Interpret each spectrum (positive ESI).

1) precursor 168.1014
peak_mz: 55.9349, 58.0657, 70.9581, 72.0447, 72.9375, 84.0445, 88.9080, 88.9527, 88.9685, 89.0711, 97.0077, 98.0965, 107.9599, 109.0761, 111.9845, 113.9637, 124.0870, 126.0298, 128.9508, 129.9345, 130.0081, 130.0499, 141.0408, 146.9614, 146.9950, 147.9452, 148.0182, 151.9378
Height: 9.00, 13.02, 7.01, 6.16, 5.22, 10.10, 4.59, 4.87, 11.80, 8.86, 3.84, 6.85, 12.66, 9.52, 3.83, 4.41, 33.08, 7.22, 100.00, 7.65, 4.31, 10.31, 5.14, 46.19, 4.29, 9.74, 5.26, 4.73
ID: Ion formula probably C9H14NO2+. Some main peaks are unassigned, so the spectrum may be mixed. Retention time: 0.4 min.

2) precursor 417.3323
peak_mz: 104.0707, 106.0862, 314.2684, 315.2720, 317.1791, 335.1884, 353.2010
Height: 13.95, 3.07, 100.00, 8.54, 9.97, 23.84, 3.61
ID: Formula candidates: C22H45N2O5+ (43% of fragment height). By mass alone: 104.0707 C4H10NO2+. Retention time: 4.7 min.

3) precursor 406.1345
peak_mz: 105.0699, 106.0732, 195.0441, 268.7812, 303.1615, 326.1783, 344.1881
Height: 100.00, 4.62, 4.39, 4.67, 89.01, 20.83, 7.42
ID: Formula candidates: C17H28NO6S2+ (79% of fragment height). Losses from the precursor: SO3 to 326.1783. By mass alone: 105.0699 C8H9+. Retention time: 6.2 min.

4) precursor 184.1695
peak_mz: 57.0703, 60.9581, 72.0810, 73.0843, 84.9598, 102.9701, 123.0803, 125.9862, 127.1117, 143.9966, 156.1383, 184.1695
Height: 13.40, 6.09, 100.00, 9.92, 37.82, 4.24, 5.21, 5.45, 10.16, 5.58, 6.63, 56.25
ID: C11H22NO+; most likely C11H21NO as [M+H]+. No structure assigned. Retention time: 3.4 min.
Assigned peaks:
  57.0703 C4H9+
  72.0810 C4H10N+
  127.1117 C8H15O+ (C3H7N lost)
  156.1383 C9H18NO+ (C2H4 lost)
  184.1695 precursor

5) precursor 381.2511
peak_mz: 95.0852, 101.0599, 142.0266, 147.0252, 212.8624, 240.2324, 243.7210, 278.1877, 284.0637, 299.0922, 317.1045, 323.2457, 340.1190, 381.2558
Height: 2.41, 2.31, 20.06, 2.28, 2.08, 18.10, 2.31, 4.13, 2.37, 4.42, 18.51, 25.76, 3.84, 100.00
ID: Losses from the precursor: C2H8NO4P to 240.2324. By mass alone: 101.0599 C5H9O2+, 95.0852 C7H11+. Retention time: 4.9 min.

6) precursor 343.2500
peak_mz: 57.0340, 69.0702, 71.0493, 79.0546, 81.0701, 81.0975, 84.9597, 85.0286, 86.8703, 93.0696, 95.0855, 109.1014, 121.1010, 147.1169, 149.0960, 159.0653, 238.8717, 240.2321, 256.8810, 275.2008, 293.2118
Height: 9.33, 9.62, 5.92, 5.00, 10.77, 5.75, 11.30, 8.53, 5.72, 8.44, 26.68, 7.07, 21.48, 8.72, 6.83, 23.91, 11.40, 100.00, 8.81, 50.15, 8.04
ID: By mass alone: 159.0653 C7H11O4+, 121.1010 C9H13+, 109.1014 C8H13+, 95.0855 C7H11+, 93.0696 C7H9+, 85.0286 C4H5O2+, 81.0701 C6H9+, 71.0493 C4H7O+, 69.0702 C5H9+, 57.0340 C3H5O+. Retention time: 5.4 min.

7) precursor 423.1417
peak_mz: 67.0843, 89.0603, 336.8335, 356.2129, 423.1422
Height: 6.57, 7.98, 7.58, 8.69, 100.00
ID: Ion formula probably C22H24NaO7+. Another ion of the same compound would help confirm this. Retention time: 4.5 min.

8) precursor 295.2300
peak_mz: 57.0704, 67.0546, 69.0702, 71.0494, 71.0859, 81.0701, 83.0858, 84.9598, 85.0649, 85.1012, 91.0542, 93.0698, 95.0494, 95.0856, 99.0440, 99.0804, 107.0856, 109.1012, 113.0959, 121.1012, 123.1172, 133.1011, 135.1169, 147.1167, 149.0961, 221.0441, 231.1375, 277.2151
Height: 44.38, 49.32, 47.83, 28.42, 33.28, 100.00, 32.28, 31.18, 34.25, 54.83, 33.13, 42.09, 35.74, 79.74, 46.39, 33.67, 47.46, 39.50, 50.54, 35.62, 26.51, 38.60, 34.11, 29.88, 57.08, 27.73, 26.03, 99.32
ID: By mass alone: 95.0856 C7H11+, 95.0494 C6H7O+, 93.0698 C7H9+, 91.0542 C7H7+, 85.1012 C6H13+, 85.0649 C5H9O+, 83.0858 C6H11+, 81.0701 C6H9+, 71.0859 C5H11+, 71.0494 C4H7O+, 69.0702 C5H9+, 67.0546 C5H7+, 57.0704 C4H9+. Retention time: 5.2 min.

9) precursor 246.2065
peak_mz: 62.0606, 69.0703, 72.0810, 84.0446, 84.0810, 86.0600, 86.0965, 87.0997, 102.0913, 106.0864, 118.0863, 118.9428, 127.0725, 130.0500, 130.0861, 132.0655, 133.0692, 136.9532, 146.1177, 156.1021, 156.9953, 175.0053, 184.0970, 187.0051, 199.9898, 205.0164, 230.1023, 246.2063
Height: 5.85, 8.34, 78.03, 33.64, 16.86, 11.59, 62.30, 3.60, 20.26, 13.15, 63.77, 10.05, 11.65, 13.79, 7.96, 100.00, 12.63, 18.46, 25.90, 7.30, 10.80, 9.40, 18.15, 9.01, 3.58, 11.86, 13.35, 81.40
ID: C13H28NO3+; most likely C13H27NO3 as [M+H]+. No structure assigned. This scan alone may not settle the call. Retention time: 0.4 min.
Assigned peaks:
  62.0606 C2H8NO+
  69.0703 C5H9+
  72.0810 C4H10N+
  84.0446 C4H6NO+
  84.0810 C5H10N+
  86.0600 C4H8NO+
  86.0965 C5H12N+
  102.0913 C5H12NO+
  106.0864 C4H12NO2+
  118.0863 C5H12NO2+
  130.0861 C6H12NO2+
  132.0655 C5H10NO3+
  146.1177 C7H16NO2+
  246.2063 precursor
Candidates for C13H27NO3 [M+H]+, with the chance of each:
  CC1(C)CC(O)CC(C)(C)N1CCOCCO (in silico) (0.15)
  CC1(C)CC(OCCO)CC(C)(C)N1CCO (0.04)
  CC(C)(O)CON1C(C)(C)CC(O)CC1(C)C (0.03)
  not listed (0.78)

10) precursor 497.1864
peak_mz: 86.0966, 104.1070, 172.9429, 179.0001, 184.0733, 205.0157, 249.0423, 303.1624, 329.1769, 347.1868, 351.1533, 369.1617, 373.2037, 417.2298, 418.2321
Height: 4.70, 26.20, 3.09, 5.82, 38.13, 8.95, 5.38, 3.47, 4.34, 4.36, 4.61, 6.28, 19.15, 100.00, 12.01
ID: Formula candidates: C23H34N2O6PS+ (88% of fragment height). Losses from the precursor: SO3 to 417.2298. By mass alone: 104.1070 C5H14NO+. Retention time: 6.6 min.

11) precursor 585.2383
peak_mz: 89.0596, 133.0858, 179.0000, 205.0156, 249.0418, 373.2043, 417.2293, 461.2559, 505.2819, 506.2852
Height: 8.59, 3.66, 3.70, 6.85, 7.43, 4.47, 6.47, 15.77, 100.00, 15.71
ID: Losses from the precursor: SO3 to 505.2819. By mass alone: 89.0596 C4H9O2+. Retention time: 6.7 min.

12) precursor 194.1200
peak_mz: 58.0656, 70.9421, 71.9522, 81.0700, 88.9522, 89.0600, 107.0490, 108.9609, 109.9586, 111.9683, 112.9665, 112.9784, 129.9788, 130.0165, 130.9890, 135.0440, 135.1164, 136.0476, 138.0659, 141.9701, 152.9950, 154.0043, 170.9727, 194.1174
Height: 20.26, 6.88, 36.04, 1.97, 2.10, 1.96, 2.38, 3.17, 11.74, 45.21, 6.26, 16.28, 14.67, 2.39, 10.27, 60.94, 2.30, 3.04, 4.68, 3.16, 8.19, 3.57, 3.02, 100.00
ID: C11H16NO2+; most likely C11H15NO2 as [M+H]+. No structure assigned. Retention time: 3.8 min.

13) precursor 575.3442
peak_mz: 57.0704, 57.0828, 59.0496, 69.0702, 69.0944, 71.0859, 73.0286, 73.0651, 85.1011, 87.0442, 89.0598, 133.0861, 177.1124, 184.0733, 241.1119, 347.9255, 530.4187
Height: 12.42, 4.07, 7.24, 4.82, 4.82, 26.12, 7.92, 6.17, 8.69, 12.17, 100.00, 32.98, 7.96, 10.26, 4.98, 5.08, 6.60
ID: [M+H]+ of C26H54O11S; a weak lead is CCCCCCCCCCCCOCCOCCOCCOCCOCCOCCOCCOS(=O)(=O)O or something close to it. Retention time: 6.7 min.
Assigned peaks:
  57.0704 C4H9+
  59.0496 C3H7O+
  69.0702 C5H9+
  71.0859 C5H11+
  73.0286 C3H5O2+
  73.0651 C4H9O+
  85.1011 C6H13+
  87.0442 C4H7O2+
  89.0598 C4H9O2+
  133.0861 C6H13O3+
  177.1124 C8H17O4+
  184.0733 C9H12O4+•
Candidates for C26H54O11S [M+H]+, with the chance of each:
  CCCCCCCCCCCCOCCOCCOCCOCCOCCOCCOCCOS(=O)(=O)O (0.70)
  not listed (0.30)

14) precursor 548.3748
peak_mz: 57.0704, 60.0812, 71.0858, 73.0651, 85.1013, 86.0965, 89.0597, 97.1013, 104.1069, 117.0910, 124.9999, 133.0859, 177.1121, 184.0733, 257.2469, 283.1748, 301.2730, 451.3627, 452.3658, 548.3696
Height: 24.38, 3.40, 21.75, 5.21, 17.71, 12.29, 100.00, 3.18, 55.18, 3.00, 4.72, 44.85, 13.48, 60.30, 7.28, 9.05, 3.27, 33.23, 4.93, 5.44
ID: By mass alone: 133.0859 C6H13O3+, 104.1069 C5H14NO+, 89.0597 C4H9O2+, 86.0965 C5H12N+, 85.1013 C6H13+, 73.0651 C4H9O+, 71.0858 C5H11+, 57.0704 C4H9+. Retention time: 6.6 min.

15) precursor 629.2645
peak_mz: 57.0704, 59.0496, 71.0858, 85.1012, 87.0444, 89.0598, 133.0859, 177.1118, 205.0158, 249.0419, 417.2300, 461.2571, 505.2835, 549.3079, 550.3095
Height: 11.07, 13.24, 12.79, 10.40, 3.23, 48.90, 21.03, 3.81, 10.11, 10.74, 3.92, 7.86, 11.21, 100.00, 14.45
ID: Losses from the precursor: SO3 to 549.3079. By mass alone: 133.0859 C6H13O3+, 89.0598 C4H9O2+, 85.1012 C6H13+, 71.0858 C5H11+, 59.0496 C3H7O+, 57.0704 C4H9+. Retention time: 6.7 min.

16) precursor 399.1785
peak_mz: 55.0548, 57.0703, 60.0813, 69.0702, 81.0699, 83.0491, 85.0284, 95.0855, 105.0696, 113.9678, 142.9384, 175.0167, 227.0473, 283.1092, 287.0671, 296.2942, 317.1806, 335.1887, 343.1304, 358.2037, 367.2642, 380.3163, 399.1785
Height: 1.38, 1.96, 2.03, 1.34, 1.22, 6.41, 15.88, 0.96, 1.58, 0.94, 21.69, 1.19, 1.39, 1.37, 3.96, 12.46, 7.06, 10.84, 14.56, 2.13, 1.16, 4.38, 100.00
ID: By mass alone: 105.0696 C8H9+, 85.0284 C4H5O2+, 83.0491 C5H7O+, 81.0699 C6H9+, 69.0702 C5H9+, 60.0813 C3H10N+, 57.0703 C4H9+, 55.0548 C4H7+. Retention time: 6.4 min.

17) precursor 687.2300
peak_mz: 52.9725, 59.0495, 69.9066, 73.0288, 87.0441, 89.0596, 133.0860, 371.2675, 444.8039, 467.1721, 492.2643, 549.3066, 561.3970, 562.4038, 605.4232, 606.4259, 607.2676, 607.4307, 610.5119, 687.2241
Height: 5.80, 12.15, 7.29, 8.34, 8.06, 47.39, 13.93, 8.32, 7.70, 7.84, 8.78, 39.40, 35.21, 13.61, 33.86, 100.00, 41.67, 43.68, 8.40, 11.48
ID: By mass alone: 133.0860 C6H13O3+, 89.0596 C4H9O2+, 87.0441 C4H7O2+, 73.0288 C3H5O2+, 59.0495 C3H7O+. Retention time: 6.7 min.

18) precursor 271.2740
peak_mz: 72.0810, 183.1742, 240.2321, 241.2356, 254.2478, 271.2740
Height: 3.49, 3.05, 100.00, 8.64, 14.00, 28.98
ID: [M+H]+ of C16H34N2O; a weak lead is N-[3-(methylamino)propyl]dodecanamide, CCCCCCCCCCCC(=O)NCCCNC or something close to it. Retention time: 5.0 min.
Assigned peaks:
  240.2321 C15H30NO+ (CH5N lost)
  254.2478 C16H32NO+ (NH3 lost)
  271.2740 precursor
Candidates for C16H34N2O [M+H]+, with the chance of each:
  N-[3-(methylamino)propyl]dodecanamide, CCCCCCCCCCCC(=O)NCCCNC (0.67)
  not listed (0.33)

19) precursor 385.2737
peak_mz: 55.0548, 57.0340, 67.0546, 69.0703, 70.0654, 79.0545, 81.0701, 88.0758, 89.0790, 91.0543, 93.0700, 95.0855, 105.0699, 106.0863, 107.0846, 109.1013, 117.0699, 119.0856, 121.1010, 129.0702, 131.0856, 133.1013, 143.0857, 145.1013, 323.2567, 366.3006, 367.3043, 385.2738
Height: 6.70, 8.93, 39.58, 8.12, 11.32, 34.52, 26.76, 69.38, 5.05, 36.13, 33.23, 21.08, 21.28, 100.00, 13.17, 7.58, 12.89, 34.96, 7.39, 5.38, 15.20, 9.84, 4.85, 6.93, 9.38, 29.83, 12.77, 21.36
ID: By mass alone: 145.1013 C11H13+, 133.1013 C10H13+, 131.0856 C10H11+, 129.0702 C10H9+, 121.1010 C9H13+, 119.0856 C9H11+, 117.0699 C9H9+, 109.1013 C8H13+, 106.0863 C4H12NO2+, 105.0699 C8H9+, 95.0855 C7H11+, 93.0700 C7H9+, 91.0543 C7H7+, 88.0758 C4H10NO+, 81.0701 C6H9+, 79.0545 C6H7+, 70.0654 C4H8N+, 69.0703 C5H9+, 67.0546 C5H7+, 57.0340 C3H5O+, 55.0548 C4H7+. Retention time: 6.0 min.

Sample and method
Organism or sample type: Mus musculus
Instrument: Q Exactive
Preparation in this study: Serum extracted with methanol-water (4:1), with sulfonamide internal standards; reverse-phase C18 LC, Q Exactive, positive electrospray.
Treatment: sleep deprivation
Extract: methanol-water (4:1)
Method: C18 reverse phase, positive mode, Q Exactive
Strain: C57BL/6N
Material: serum
Study: ONR Primary - plasma
Keywords: sleep, GNPS, plasma, metabolomics
